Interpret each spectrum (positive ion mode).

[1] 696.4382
strong (>30%): 89.060 [C4H9O2+ from *CCOCCO] 133.086 [C6H13O3+ from *CCOCCOCCO]
medium (5-30%): 87.044 [C4H7O2+] 219.253 219.281
weak (<5%): 70.066 73.065 [C4H9O+] 86.097 127.147 131.070 168.865 182.147 458.977 497.067
ID: Likely HO-PEG15-OH, OCCOCCOCCOCCOCCOCCOCCOCCOCCOCCOCCOCCOCCOCCOCCO (C30H62O16, [M+NH4]+). Class: Organooxygen compounds. Retention 2.6 min.
Possible structures for C30H62O16 [M+NH4]+ (probability): HO-PEG15-OH, OCCOCCOCCOCCOCCOCCOCCOCCOCCOCCOCCOCCOCCOCCOCCO, p=0.85 | other, p=0.15

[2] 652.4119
strong (>30%): 89.060 [C4H9O2+ from *CCOCCO] 133.086 [C6H13O3+ from *CCOCCOCCO]
medium (5-30%): 87.044 [C4H7O2+] 177.112 [C8H17O4+ from *CCOCCOCCOCCO]
weak (<5%): 70.066 107.070 245.851 333.968 416.033 451.108
ID: Likely HO-PEG14-OH, OCCOCCOCCOCCOCCOCCOCCOCCOCCOCCOCCOCCOCCOCCO (C28H58O15, [M+NH4]+). Class: Organooxygen compounds. Retention 2.6 min.
Possible structures for C28H58O15 [M+NH4]+ (probability): HO-PEG14-OH, OCCOCCOCCOCCOCCOCCOCCOCCOCCOCCOCCOCCOCCOCCO, p=0.86 | other, p=0.14

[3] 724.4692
strong (>30%): 89.060 [C4H9O2+] 133.086 [C6H13O3+]
medium (5-30%): 70.066 87.045 [C4H7O2+] 120.081 177.112 [C8H17O4+] 187.108
weak (<5%): 86.097 107.071 131.071 [C6H11O3+] 151.152 161.158 420.419 487.371
ID: Ion formula probably C32H70NO16+. This spectrum alone may not be enough to confirm it. Retention 2.6 min.
Possible structures for C32H66O16 [M+NH4]+ (probability): COCCOCCOCCOCCOCCOCCOCCOCCOCCOCCOCCOCCOCCOCCOCCOC, p=0.29 | other, p=0.71

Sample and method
The study covers: Botrytis cinerea, Bacillus subtilis
Instrument: Q Exactive HF
Study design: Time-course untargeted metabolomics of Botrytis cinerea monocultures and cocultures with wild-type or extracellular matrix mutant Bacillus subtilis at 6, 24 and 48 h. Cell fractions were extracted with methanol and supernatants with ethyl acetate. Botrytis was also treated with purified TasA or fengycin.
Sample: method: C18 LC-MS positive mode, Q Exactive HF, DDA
Dataset: Botrytis-Bacillus - Interaction
